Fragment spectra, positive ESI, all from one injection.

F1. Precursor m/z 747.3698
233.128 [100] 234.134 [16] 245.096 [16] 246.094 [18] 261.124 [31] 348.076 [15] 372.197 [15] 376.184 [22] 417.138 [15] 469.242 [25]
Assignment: Ion formula probably C39H51N6O9+. This scan alone may not settle the call. Confidence 0.67. Elutes at 9.9 min.
Peak formulas, by exact mass: 261.124 C14H17N2O3+ | 233.128 C13H17N2O2+

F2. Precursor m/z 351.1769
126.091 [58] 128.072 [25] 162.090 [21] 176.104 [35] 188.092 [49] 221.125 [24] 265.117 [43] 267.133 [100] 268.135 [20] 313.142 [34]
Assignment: Formula candidates: C14H27N2O8+ (88% of fragment height). Elutes at 2.7 min.

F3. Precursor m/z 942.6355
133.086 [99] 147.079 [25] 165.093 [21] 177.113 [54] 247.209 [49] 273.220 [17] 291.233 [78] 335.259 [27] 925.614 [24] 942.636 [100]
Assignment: Mass differences fit NH3 to 925.614. Elutes at 11.5 min.

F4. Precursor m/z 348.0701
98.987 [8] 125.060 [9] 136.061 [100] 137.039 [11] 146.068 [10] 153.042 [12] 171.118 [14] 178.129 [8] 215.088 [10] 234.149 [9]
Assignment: Ion C10H15N5O7P+, likely [M+H]+ of C10H14N5O7P; structure open. Confidence 0.83. Elutes at 10.4 min.
Structure candidates for C10H14N5O7P [M+H]+, most likely first: 2'-Adenylic acid, Nc1ncnc2c1ncn2C1OC(CO)C(O)C1OP(=O)(O)O, p=10% | 3'-AMP, Nc1ncnc2c1ncn2C1OC(CO)C(OP(=O)(O)O)C1O, p=5% | 7-(5-O-phosphono-ribofuranosyl)-7H-purin-2-amine, N=c1nc2ncn(C3OC(COP(=O)(O)O)C(O)C3O)c2c[nH]1, p=4% | other, p=81%

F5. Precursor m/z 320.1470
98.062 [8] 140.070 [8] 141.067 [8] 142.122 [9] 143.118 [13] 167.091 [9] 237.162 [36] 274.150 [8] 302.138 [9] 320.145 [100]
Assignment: Mass differences fit H2O to 302.138. Fragments with one fitting formula: 98.062 C5H8NO+. Elutes at 4.1 min.

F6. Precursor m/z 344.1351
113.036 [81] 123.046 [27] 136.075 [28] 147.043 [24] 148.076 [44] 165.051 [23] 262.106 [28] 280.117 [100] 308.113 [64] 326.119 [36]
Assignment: [M+H]+ of C15H21NO8; probably N-Fructosyl tyrosine, O=C(O)C(Cc1ccc(O)cc1)NCC1(O)OC(CO)C(O)C1O or a near isomer. Confidence 0.75. Elutes at 4.6 min.
Structure candidates for C15H21NO8 [M+H]+, most likely first: N-(1-deoxy-fructopyranos-1-yl)-tyrosine betaine, O=C(O)C(Cc1ccc(O)cc1)NCC1(O)OCC(O)C(O)C1O, p=16% | N-Fructosyl tyrosine, O=C(O)C(Cc1ccc(O)cc1)NCC1(O)OC(CO)C(O)C1O, p=16% | O=C(O)C(Cc1ccc(O)cc1)NCC(=O)C(O)C(O)C(O)CO, p=4% | other, p=64%
Peak formulas, by exact mass: 308.113 C15H18NO6+ | 280.117 C14H18NO5+ | 262.106 C14H16NO4+ | 148.076 C9H10NO+ | 147.043 C9H7O2+ | 136.075 C8H10NO+ | 123.046 C7H7O2+

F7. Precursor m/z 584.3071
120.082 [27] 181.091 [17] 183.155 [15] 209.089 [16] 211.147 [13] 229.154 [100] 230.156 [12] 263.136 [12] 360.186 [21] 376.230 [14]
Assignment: Ion C30H42N5O7+, likely [M+H]+ of C30H41N5O7; structure open. This scan alone may not settle the call. Confidence 0.71. Elutes at 9.8 min.
Peak formulas, by exact mass: 360.186 C14H26N5O6+ | 263.136 C9H19N4O5+ | 229.154 C11H21N2O3+ | 211.147 C16H19+ | 209.089 C5H13N4O5+ | 181.091 C4H13N4O4+ | 120.082 C8H10N+

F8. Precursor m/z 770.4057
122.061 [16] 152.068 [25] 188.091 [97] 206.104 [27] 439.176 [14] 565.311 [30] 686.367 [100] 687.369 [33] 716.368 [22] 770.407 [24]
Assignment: Mass differences fit 3 H2O to 716.368. Elutes at 10.8 min.

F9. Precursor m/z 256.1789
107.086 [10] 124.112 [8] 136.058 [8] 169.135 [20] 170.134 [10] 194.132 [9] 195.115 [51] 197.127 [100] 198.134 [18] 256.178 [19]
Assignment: Ion formula probably C11H22N5O2+. This scan alone may not settle the call. Confidence 0.59. Elutes at 8.1 min.
Peak formulas, by exact mass: 256.178 precursor | 198.134 C8H16N5O+ | 197.127 C10H17N2O2+ | 169.135 C9H17N2O+ | 124.112 C8H14N+ | 107.086 C8H11+

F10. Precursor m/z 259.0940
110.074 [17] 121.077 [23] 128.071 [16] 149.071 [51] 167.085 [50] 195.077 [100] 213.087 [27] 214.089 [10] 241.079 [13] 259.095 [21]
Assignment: Ion formula probably C10H15N2O6+. Confidence 0.83. Elutes at 4.5 min.
Peak formulas, by exact mass: 259.095 precursor | 213.087 C9H13N2O4+ | 195.077 C9H11N2O3+ | 149.071 C8H9N2O+ | 128.071 C6H10NO2+ | 121.077 C7H9N2+

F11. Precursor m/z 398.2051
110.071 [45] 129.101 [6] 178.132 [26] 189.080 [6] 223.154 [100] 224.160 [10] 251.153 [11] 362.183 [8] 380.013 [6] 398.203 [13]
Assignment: Ion formula probably C17H28N5O6+. Confidence 0.58. Elutes at 3.4 min.
Structure candidates for C17H27N5O6 [M+H]+, most likely first: CC(C)CC(NC(=O)C(N)Cc1cnc[nH]1)C(=O)NC(CCC(=O)O)C(=O)O, p=15% | CCC(C)C(NC(=O)C(N)Cc1cnc[nH]1)C(=O)NC(CCC(=O)O)C(=O)O, p=12% | CC(C)CC(N)C(=O)NC(Cc1cnc[nH]1)C(=O)NC(CCC(=O)O)C(=O)O, p=6% | CCC(C)C(NC(=O)C(Cc1cnc[nH]1)NC(=O)C(N)CCC(=O)O)C(=O)O, p=4% | CCC(C)C(NC(=O)C(N)Cc1cnc[nH]1)C(=O)NC(CC(=O)O)C(=O)OC (in silico), p=3% | other, p=60%
Peak formulas, by exact mass: 398.203 precursor | 362.183 C17H24N5O4+ | 251.153 C12H19N4O2+ | 224.160 C8H22N3O4+ | 178.132 C10H16N3+ | 110.071 C5H8N3+

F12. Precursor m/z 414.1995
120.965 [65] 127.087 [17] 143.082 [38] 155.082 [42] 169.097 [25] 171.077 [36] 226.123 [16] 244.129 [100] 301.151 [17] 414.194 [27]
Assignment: Not annotated. Elutes at 5.3 min.

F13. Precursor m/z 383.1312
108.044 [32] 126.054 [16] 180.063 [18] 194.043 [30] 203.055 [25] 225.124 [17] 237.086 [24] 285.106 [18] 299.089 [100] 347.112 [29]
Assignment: Mass differences fit 2 H2O to 347.112. Elutes at 2.4 min.

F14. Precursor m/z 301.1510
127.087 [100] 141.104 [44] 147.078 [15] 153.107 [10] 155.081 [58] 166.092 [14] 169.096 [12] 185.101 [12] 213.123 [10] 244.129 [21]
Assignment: Ion formula probably C12H21N4O5+. This scan alone may not settle the call. Confidence 0.73. Elutes at 2.4 min.
Peak formulas, by exact mass: 244.129 C10H18N3O4+ | 213.123 C10H17N2O3+ | 169.096 C8H13N2O2+ | 155.081 C7H11N2O2+ | 147.078 C5H11N2O3+ | 127.087 C6H11N2O+

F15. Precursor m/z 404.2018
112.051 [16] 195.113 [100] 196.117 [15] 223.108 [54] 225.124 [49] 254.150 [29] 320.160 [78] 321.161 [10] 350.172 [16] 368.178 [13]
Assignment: Mass differences fit 2 H2O to 368.178, 3 H2O to 350.172. Formula candidates: C17H30N3O8+ (100% of fragment height). Elutes at 2.3 min.

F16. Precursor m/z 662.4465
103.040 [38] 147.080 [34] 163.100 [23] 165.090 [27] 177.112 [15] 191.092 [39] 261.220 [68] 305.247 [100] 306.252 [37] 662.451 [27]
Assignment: Unassigned. Elutes at 12.2 min.

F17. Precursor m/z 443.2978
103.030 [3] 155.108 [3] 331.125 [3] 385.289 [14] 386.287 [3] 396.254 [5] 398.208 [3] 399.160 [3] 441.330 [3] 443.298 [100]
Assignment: Not annotated. Elutes at 12.6 min.

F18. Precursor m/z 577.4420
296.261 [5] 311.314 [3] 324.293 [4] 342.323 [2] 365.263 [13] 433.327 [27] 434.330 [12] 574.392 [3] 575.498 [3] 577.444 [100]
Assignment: Ion C33H62NaO6+, likely [M+Na]+ of C33H62O6; structure open. This scan alone may not settle the call. Confidence 0.70. Elutes at 13.1 min.
Peak formulas, by exact mass: 577.444 precursor | 433.327 C25H46NaO4+ | 365.263 C20H38NaO4+

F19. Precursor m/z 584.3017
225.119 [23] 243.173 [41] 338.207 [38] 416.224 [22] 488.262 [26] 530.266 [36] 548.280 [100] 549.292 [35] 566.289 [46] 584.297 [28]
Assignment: Mass differences fit H2O to 566.289, 2 H2O to 548.280, 3 H2O to 530.266. Formula candidates: C36H42NO6+ (92% of fragment height); C29H47NO9P+ (96% of fragment height). Assuming C36H42NO6+: fragment formulas: 566.289 C36H40NO5+, 548.280 C36H38NO4+, 530.266 C36H36NO3+, 488.262 C34H34NO2+, 416.224 C27H30NO3+, 243.173 C17H23O+. Elutes at 2.6 min.

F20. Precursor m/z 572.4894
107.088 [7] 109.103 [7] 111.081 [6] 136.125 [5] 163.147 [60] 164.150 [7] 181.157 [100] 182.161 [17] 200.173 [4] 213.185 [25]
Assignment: Ion formula probably C33H66NO6+. Another ion of the same compound would help confirm this. Confidence 0.73. Elutes at 13.1 min.
Peak formulas, by exact mass: 213.185 C13H25O2+ | 181.157 C12H21O+ | 163.147 C12H19+ | 111.081 C7H11O+

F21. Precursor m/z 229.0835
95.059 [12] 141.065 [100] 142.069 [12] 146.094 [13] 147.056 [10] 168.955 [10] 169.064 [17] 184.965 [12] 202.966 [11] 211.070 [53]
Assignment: Mass differences fit C2H4O2 to 169.064. Formula candidates: C9H13N2O5+ (37% of fragment height). Elutes at 3.9 min.

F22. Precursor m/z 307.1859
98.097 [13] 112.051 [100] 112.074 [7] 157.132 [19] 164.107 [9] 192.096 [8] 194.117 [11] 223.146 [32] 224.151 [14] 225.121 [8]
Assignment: Fragments with one fitting formula: 98.097 C6H12N+. Formula candidates: C13H27N2O6+ (75% of fragment height). Elutes at 2.9 min.

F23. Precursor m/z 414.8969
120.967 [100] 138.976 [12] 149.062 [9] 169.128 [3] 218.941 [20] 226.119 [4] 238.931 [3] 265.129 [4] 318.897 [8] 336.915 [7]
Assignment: Reads as inorganic or metal-containing ion. Confidence 0.80. Elutes at 4.8 min.

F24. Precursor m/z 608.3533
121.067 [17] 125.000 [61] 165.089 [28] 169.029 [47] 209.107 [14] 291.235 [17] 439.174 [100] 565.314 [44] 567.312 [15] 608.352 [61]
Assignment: Formula candidates: C29H55NO10P+ (96% of fragment height). Elutes at 10.9 min.

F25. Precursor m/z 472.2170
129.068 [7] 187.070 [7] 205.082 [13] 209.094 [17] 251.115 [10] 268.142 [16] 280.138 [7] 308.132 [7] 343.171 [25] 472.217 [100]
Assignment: Mass differences fit C5H7NO3 to 343.171. Elutes at 4.5 min.

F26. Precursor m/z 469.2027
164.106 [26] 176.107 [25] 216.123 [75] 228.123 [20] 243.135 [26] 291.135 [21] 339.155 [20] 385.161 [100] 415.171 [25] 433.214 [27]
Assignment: Mass differences fit 3 H2O to 415.171. Formula candidates: C18H33N2O12+ (86% of fragment height). Elutes at 2.8 min.

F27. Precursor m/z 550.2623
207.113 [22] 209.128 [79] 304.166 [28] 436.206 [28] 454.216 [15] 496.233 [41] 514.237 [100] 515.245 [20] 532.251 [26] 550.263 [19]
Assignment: Mass differences fit H2O to 532.251, 2 H2O to 514.237, 3 H2O to 496.233. Formula candidates: C28H41NO8P+ (100% of fragment height). If right, neutral C28H40NO8P, [M+H]+. Assuming C28H41NO8P+: assigned ions: 532.251 C28H39NO7P+, 514.237 C28H37NO6P+, 454.216 C26H33NO4P+, 209.128 C9H22O3P+, 207.113 C9H20O3P+. Elutes at 4.3 min.

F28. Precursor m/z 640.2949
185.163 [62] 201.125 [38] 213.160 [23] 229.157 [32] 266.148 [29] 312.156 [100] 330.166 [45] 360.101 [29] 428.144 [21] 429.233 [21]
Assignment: Ion C25H47N5O12P+, likely [M+H]+ of C25H46N5O12P; structure open. Confidence 0.90. Elutes at 9.4 min.
Peak formulas, by exact mass: 213.160 C11H21N2O2+

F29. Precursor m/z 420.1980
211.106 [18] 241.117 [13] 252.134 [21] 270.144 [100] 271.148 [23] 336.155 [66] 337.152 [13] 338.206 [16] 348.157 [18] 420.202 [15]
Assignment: Formula candidates: C17H30N3O9+ (89% of fragment height); C20H31NNaO7+ (93% of fragment height); C21H30N3O4S+ (96% of fragment height). If right, neutral C17H29N3O9, [M+H]+. Assuming C17H30N3O9+: assigned ions: 348.157 C17H22N3O5+, 337.152 C14H25O9+, 336.155 C16H22N3O5+, 270.144 C12H20N3O4+, 252.134 C12H18N3O3+, 241.117 C11H17N2O4+, 211.106 C10H15N2O3+. Elutes at 2.3 min.

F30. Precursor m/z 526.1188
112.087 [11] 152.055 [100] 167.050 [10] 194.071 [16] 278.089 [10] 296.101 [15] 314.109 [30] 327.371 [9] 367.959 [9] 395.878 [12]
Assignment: Formula candidates: C26H24NO9S+ (79% of fragment height). Elutes at 20.7 min.

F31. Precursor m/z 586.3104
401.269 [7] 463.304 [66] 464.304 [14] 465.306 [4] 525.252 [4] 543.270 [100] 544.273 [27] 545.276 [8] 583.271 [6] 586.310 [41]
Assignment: A weak lead: PE 22:2;O, C27H50NO9P, [M+Na]+. Confidence 0.67. Elutes at 10.9 min.
Peak formulas, by exact mass: 586.310 precursor | 543.270 C25H45NaO9P+ | 464.304 C26H42NO6+ | 463.304 C25H44NaO6+

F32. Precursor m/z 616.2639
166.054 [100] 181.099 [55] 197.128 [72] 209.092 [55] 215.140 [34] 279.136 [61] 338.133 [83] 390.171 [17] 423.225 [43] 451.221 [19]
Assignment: No confident match or formula. Elutes at 9.3 min.

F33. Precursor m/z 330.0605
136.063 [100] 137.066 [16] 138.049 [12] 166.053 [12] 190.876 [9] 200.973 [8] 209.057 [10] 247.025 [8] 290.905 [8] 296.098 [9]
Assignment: Ion formula probably C10H13N5O6P+. Elutes at 14.9 min.

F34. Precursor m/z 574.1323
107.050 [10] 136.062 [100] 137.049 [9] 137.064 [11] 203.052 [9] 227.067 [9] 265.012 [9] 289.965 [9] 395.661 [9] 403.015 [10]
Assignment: Ion formula probably C19H25N7O12P+. Confidence 0.58. Elutes at 14.6 min.
Structure candidates for C19H24N7O12P [M+H]+, most likely first: Nc1ncnc2c1ncn2C1OC(CO)C(OP(=O)(O)OCC2OC(n3ccc(=O)[nH]c3=O)C(O)C2O)C1O, p=38% | Uridylyladenosine, Nc1ncnc2c1ncn2C1OC(COP(=O)(O)OC2C(CO)OC(n3ccc(=O)[nH]c3=O)C2O)C(O)C1O, p=5% | Nc1ncnc2c1ncn2C1OC(COP(=O)(O)OC2C(O)C(CO)OC2n2ccc(O)nc2=O)C(O)C1O, p=4% | other, p=53%

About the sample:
Study organism: Colostethus panamansis
Mass spectrometer: maXis
Medium: R2A broth
Extract: ethyl acetate
Setting: dorsal skin
Title: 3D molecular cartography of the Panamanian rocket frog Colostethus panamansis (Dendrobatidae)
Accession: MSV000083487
